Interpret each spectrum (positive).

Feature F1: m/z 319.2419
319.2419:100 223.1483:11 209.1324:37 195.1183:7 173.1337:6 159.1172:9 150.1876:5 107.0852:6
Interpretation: Tentative composition C24H31+. Eluted at 219 s.
Peaks: 107.0852 C8H11+; 159.1172 C12H15+; 209.1324 C16H17+; 223.1483 C17H19+ (C7H12 lost); 319.2419 precursor

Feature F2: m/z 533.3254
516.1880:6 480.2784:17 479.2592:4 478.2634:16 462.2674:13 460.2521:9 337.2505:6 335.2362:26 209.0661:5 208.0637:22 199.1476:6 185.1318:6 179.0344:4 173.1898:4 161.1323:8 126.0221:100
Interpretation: [M+NH4]+ of C26H45NO7S; a weak lead is taurohyocholic acid, CC(CCC(=O)NCCS(=O)(=O)O)C1CCC2C3C(O)C(O)C4CC(O)CCC4(C)C3CCC12C or something close to it. Class: Steroids and steroid derivatives. This scan alone may not settle the call. Eluted at 224 s.
Candidates for C26H45NO7S [M+NH4]+, with the chance of each: taurohyocholic acid, CC(CCC(=O)NCCS(=O)(=O)O)C1CCC2C3C(O)C(O)C4CC(O)CCC4(C)C3CCC12C (0.14); CC(CCC(=O)NCCS(=O)(=O)O)C1CCC2C3(O)CCC4CC(O)CCC4(C)C3CC(O)C12C (0.06); none of these (0.80)
Peaks: 126.0221 C2H8NO3S+; 161.1323 C12H17+; 185.1318 C14H17+; 199.1476 C15H19+; 208.0637 C7H14NO4S+; 462.2674 C26H40NO4S+ (H9NO3 lost); 480.2784 C26H42NO5S+ (2 H2O + NH3 lost)

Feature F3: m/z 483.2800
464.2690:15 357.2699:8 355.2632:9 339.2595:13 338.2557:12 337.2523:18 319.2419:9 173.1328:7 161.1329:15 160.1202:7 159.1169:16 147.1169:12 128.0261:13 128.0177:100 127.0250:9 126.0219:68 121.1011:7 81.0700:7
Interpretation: Low-mass fragments fit 173.1328 C13H17+, 161.1329 C12H17+, 159.1169 C12H15+, 147.1169 C11H15+, 121.1011 C9H13+, 81.0700 C6H9+. Eluted at 221 s.

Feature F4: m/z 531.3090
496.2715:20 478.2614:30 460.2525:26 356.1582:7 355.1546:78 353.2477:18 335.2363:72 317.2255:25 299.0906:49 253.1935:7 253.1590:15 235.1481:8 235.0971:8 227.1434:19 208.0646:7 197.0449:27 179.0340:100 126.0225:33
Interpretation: Likely formula C26H43NO7S ([M+NH4]+, ion C26H47N2O7S+). Class: Steroids and steroid derivatives. Eluted at 227 s.
Candidates for C26H43NO7S [M+NH4]+, with the chance of each: CC(CCC(=O)NCCS(=O)(=O)O)C1CCC2C3C(=O)C(O)C4CC(O)CCC4(C)C3CCC12C (in silico) (0.11); 7-oxo-taurodeoxycholate, CC(CCC(=O)NCCS(=O)(=O)O)C1CCC2C3C(=O)CC4CC(O)CCC4(C)C3CC(O)C12C (0.04); none of these (0.85)
Peaks: 126.0225 C2H8NO3S+; 179.0340 C9H7O4+; 197.0449 C9H9O5+; 208.0646 C7H14NO4S+; 227.1434 C16H19O+; 235.0971 C13H15O4+; 299.0906 C9H19N2O7S+; 355.1546 C13H27N2O7S+; 460.2525 C26H38NO4S+ (H9NO3 lost); 478.2614 C26H40NO5S+ (2 H2O + NH3 lost); 496.2715 C26H42NO6S+ (H2O + NH3 lost)

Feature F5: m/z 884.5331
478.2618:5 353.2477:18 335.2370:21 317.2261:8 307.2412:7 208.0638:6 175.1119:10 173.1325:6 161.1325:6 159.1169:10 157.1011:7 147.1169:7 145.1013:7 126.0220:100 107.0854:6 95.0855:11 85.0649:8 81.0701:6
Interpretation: Likely formula C21H39NO6S ([2M+NH4]+, ion C42H82N3O12S2+). This ion alone may not settle the call. Eluted at 236 s.
Peaks: 81.0701 C6H9+; 85.0649 C5H9O+; 95.0855 C7H11+; 107.0854 C8H11+; 126.0220 C2H8NO3S+; 145.1013 C11H13+; 147.1169 C11H15+; 157.1011 C12H13+; 159.1169 C12H15+; 161.1325 C12H17+; 173.1325 C13H17+; 175.1119 C12H15O+; 208.0638 C7H14NO4S+

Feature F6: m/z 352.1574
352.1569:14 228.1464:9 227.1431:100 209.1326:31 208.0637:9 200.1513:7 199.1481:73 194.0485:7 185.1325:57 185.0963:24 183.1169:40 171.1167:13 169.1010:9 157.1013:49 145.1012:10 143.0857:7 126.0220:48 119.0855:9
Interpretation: Tentative composition C18H26NO4S+. Eluted at 243 s.
Peaks: 119.0855 C9H11+; 126.0220 C2H8NO3S+; 143.0857 C11H11+; 145.1012 C11H13+; 157.1013 C12H13+; 169.1010 C13H13+; 171.1167 C13H15+; 183.1169 C14H15+; 185.0963 C13H13O+; 185.1325 C14H17+; 194.0485 C6H12NO4S+; 199.1481 C15H19+; 208.0637 C7H14NO4S+; 209.1326 C16H17+; 227.1431 C16H19O+; 352.1569 precursor

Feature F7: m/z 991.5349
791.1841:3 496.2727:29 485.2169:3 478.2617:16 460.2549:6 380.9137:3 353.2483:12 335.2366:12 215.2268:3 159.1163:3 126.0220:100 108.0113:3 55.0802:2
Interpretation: Tentative composition C52H83N2O12S2+. Eluted at 233 s.
Peaks: 126.0220 C2H8NO3S+; 496.2727 C26H42NO6S+

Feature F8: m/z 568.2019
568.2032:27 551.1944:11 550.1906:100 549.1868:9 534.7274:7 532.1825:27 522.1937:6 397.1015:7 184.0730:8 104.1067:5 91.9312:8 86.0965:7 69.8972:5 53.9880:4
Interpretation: Precursor loses H2O to 550.1906, 2 H2O to 532.1825. Candidate ion formulas, none certain: C26H34NO13+ (score 0.93, explains 58%). If right, neutral C26H33NO13, [M+H]+. If C26H34NO13+: main product ions: 550.1906 C26H32NO12+, 532.1825 C26H30NO11+, 104.1067 C5H14NO+, 86.0965 C5H12N+. Eluted at 235 s.

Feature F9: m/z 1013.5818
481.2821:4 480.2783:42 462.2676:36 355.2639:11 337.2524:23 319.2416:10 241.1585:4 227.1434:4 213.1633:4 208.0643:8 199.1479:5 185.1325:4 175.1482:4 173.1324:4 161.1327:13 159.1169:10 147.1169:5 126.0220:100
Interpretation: Tentative composition C52H89N2O13S2+. This ion alone may not settle the call. Eluted at 221 s.
Peaks: 126.0220 C2H8NO3S+; 147.1169 C11H15+; 159.1169 C12H15+; 161.1327 C12H17+; 173.1324 C13H17+; 175.1482 C13H19+; 199.1479 C15H19+; 208.0643 C7H14NO4S+; 227.1434 C16H19O+; 355.2639 C24H35O2+; 462.2676 C26H40NO4S+; 480.2783 C26H42NO5S+

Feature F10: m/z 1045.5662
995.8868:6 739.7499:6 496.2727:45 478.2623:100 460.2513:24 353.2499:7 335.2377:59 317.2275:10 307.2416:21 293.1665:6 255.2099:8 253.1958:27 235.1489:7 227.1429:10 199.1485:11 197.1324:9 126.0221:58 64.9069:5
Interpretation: Tentative composition C52H89N2O15S2+. This ion alone may not settle the call. Eluted at 230 s.
Peaks: 126.0221 C2H8NO3S+; 197.1324 C15H17+; 199.1485 C15H19+; 227.1429 C16H19O+; 235.1489 C18H19+; 253.1958 C19H25+; 255.2099 C19H27+; 317.2275 C24H29+; 353.2499 C21H37O2S+; 460.2513 C26H38NO4S+; 478.2623 C26H40NO5S+; 496.2727 C26H42NO6S+

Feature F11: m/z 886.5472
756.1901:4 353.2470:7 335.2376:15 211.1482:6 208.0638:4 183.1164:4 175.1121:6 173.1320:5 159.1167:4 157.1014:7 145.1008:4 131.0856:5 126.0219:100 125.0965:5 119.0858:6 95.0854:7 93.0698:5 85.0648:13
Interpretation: Low-mass fragments fit 157.1014 C12H13+, 125.0965 C8H13O+, 119.0858 C9H11+, 95.0854 C7H11+, 85.0648 C5H9O+. Eluted at 232 s.

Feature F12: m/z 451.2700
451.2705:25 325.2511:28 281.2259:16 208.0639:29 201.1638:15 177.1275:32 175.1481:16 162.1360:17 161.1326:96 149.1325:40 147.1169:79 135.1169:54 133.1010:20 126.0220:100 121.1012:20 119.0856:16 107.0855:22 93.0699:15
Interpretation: Tentative composition C25H40NO4S+. What was isolated is the M+1 isotope of that ion. Eluted at 223 s.

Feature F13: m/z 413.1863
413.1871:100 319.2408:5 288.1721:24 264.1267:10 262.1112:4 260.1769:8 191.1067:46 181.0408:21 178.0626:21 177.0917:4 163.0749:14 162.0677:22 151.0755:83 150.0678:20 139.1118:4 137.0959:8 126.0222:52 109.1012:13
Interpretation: Low-mass fragments fit 137.0959 C9H13O+, 109.1012 C8H13+. Candidate ion formulas, none certain: C23H26FN2O4+ (score 0.10, explains 97%). Eluted at 233 s.

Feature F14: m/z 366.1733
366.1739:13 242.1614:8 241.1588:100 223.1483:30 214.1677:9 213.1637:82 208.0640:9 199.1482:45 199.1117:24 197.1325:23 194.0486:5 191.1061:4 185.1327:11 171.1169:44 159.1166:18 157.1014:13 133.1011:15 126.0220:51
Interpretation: Candidate ion formulas, none certain: C19H28NO4S+ (score 0.70, explains 91%). If right, neutral C19H27NO4S, [M+H]+. If C19H28NO4S+: fragments: 241.1588 C17H21O+, 223.1483 C17H19+, 213.1637 C16H21+, 208.0640 C7H14NO4S+, 199.1482 C15H19+, 199.1117 C14H15O+, 197.1325 C15H17+, 194.0486 C6H12NO4S+, 191.1061 C12H15O2+, 185.1327 C14H17+, 171.1169 C13H15+, 159.1166 C12H15+, 157.1014 C12H13+, 133.1011 C10H13+, 126.0220 C2H8NO3S+. Eluted at 249 s.

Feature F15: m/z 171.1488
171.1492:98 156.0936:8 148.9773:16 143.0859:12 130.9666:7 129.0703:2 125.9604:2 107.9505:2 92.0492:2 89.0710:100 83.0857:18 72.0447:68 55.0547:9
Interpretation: [M+H]+ of C9H18N2O; best candidate, uncertain: 3-Cyclohexyl-1,1-dimethylurea, CN(C)C(=O)NC1CCCCC1. Eluted at 239 s.
Candidates for C9H18N2O [M+H]+, with the chance of each: 3-Cyclohexyl-1,1-dimethylurea, CN(C)C(=O)NC1CCCCC1 (0.55); none of these (0.45)
Peaks: 55.0547 C4H7+; 72.0447 C3H6NO+ (C6H13N lost); 83.0857 C6H11+ (C3H8N2O lost); 89.0710 C3H9N2O+ (C6H10 lost); 171.1492 precursor

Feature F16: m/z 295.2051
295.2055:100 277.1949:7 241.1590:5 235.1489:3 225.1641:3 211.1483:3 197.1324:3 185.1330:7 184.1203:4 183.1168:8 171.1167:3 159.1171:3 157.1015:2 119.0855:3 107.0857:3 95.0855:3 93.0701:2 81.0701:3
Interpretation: Tentative composition C21H27O+. This scan alone may not settle the call. Eluted at 243 s.
Candidates for C21H28O2 [M+H-H2O]+, with the chance of each: Tibolone, C#CC1(O)CCC2C3C(C)CC4=C(CCC(=O)C4)C3CCC21C (0.10); none of these (0.90)
Peaks: 81.0701 C6H9+; 93.0701 C7H9+; 95.0855 C7H11+; 107.0857 C8H11+; 119.0855 C9H11+; 157.1015 C12H13+; 159.1171 C12H15+; 171.1167 C13H15+; 183.1168 C14H15+; 185.1330 C14H17+; 197.1324 C15H17+ (C6H10O lost); 211.1483 C16H19+ (C5H8O lost); 225.1641 C17H21+ (C4H6O lost); 235.1489 C18H19+ (C3H8O lost); 241.1590 C17H21O+ (C4H6 lost); 277.1949 C21H25+ (H2O lost); 295.2055 precursor

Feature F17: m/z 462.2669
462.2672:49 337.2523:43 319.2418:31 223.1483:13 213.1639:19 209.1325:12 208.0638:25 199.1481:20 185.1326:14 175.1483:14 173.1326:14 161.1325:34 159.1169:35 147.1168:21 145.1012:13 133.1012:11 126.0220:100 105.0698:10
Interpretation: Tentative composition C26H40NO4S+. Eluted at 228 s.
Peaks: 105.0698 C8H9+; 126.0220 C2H8NO3S+; 133.1012 C10H13+; 145.1012 C11H13+; 147.1168 C11H15+; 159.1169 C12H15+; 161.1325 C12H17+; 173.1326 C13H17+; 175.1483 C13H19+; 185.1326 C14H17+; 199.1481 C15H19+; 208.0638 C7H14NO4S+; 209.1325 C16H17+; 213.1639 C16H21+; 223.1483 C17H19+; 319.2418 C24H31+; 337.2523 C24H33O+; 462.2672 precursor

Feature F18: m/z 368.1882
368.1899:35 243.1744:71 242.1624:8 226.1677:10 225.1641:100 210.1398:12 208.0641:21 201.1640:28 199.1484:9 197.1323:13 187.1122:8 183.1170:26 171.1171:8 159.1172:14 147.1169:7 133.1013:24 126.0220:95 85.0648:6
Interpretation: Candidate ion formulas, none certain: C19H30NO4S+ (score 0.55, explains 87%). If right, neutral C19H29NO4S, [M+H]+. If C19H30NO4S+: peaks explained: 243.1744 C17H23O+, 225.1641 C17H21+, 208.0641 C7H14NO4S+, 201.1640 C15H21+, 199.1484 C15H19+, 197.1323 C15H17+, 187.1122 C13H15O+, 183.1170 C14H15+, 171.1171 C13H15+, 159.1172 C12H15+, 147.1169 C11H15+, 133.1013 C10H13+, 126.0220 C2H8NO3S+, 85.0648 C5H9O+. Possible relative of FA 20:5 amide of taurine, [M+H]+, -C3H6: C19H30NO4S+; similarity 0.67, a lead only. Eluted at 243 s.

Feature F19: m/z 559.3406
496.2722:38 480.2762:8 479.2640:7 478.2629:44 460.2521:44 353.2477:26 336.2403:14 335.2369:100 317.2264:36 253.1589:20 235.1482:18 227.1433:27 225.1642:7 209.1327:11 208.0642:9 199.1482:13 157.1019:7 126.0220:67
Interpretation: Candidate ion formulas, none certain: C28H51N2O7S+ (score 0.15, explains 91%). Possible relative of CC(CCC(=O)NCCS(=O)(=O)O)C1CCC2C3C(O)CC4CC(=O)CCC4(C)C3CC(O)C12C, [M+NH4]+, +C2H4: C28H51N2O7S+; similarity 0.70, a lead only. Eluted at 226 s.

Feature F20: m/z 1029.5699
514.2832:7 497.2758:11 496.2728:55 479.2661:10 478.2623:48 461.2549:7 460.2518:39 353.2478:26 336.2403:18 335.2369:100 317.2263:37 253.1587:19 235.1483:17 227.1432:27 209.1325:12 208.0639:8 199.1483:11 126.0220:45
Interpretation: Tentative composition C52H87N2O14S2+. What was isolated is the M+2 isotope of that ion. Eluted at 228 s.

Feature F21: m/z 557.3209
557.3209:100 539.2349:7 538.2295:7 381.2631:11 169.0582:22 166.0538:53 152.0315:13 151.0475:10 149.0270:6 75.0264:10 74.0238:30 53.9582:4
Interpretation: Likely formula C29H46N2O7 ([M+Na]+, ion C29H46N2NaO7+). This ion alone may not settle the call. Eluted at 238 s.
Peaks: 74.0238 C2H4NO2+; 151.0475 C5H8N2NaO2+; 152.0315 C5H7NNaO3+; 169.0582 C5H10N2NaO3+; 381.2631 C22H37O5+; 557.3209 precursor

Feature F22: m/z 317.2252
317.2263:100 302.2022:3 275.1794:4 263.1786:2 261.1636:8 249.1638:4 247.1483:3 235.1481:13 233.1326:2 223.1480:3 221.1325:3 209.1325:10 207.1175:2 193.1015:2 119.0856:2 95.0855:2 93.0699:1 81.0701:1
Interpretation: Tentative composition C24H29+. Eluted at 227 s.
Peaks: 81.0701 C6H9+; 93.0699 C7H9+; 95.0855 C7H11+; 119.0856 C9H11+; 193.1015 C15H13+; 207.1175 C16H15+; 209.1325 C16H17+; 221.1325 C17H17+ (C7H12 lost); 223.1480 C17H19+ (C7H10 lost); 233.1326 C18H17+ (C6H12 lost); 235.1481 C18H19+ (C6H10 lost); 247.1483 C19H19+ (C5H10 lost); 249.1638 C19H21+ (C5H8 lost); 261.1636 C20H21+ (C4H8 lost); 263.1786 C20H23+ (C4H6 lost); 275.1794 C21H23+ (C3H6 lost); 302.2022 C23H26+•; 317.2263 precursor

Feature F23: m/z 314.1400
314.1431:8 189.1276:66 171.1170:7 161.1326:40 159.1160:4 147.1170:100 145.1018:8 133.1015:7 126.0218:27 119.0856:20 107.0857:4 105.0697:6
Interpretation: Tentative composition C15H24NO4S+. Eluted at 240 s.
Peaks: 105.0697 C8H9+; 119.0856 C9H11+; 126.0218 C2H8NO3S+; 133.1015 C10H13+; 145.1018 C11H13+; 147.1170 C11H15+; 161.1326 C12H17+; 171.1170 C13H15+; 189.1276 C13H17O+; 314.1431 precursor

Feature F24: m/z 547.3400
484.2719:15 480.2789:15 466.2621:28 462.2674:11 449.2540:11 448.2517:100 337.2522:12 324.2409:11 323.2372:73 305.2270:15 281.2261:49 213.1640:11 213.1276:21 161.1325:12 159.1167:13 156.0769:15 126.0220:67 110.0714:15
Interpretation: Low-mass fragments fit 161.1325 C12H17+, 159.1167 C12H15+, 156.0769 C6H10N3O2+, 110.0714 C5H8N3+. Eluted at 223 s.

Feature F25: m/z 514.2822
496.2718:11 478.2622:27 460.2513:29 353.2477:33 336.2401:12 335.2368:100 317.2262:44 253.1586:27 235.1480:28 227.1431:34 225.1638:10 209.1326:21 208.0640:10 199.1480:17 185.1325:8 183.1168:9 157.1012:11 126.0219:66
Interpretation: [M+H]+ of C26H43NO7S; best candidate, uncertain: 7-oxo-taurodeoxycholate, CC(CCC(=O)NCCS(=O)(=O)O)C1CCC2C3C(=O)CC4CC(O)CCC4(C)C3CC(O)C12C. Eluted at 225 s.
Candidates for C26H43NO7S [M+H]+, with the chance of each: 7-oxo-taurodeoxycholate, CC(CCC(=O)NCCS(=O)(=O)O)C1CCC2C3C(=O)CC4CC(O)CCC4(C)C3CC(O)C12C (0.54); none of these (0.46)
Peaks: 126.0219 C2H8NO3S+; 157.1012 C12H13+; 183.1168 C14H15+; 185.1325 C14H17+; 199.1480 C15H19+; 208.0640 C7H14NO4S+; 209.1326 C16H17+; 225.1638 C17H21+; 227.1431 C16H19O+; 235.1480 C18H19+; 253.1586 C18H21O+; 317.2262 C24H29+; 335.2368 C24H31O+; 353.2477 C24H33O2+; 460.2513 C26H38NO4S+ (3 H2O lost); 478.2622 C26H40NO5S+ (2 H2O lost); 496.2718 C26H42NO6S+ (H2O lost)

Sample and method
Organism: Mus musculus
Instrument: Q Exactive
Run details: method: reverse phase C18, positive ESI, Q Exactive; material: gallbladder; extract: methanol-water (1:1)
Project: ABX 3D Mouse Plates 1-16
MassIVE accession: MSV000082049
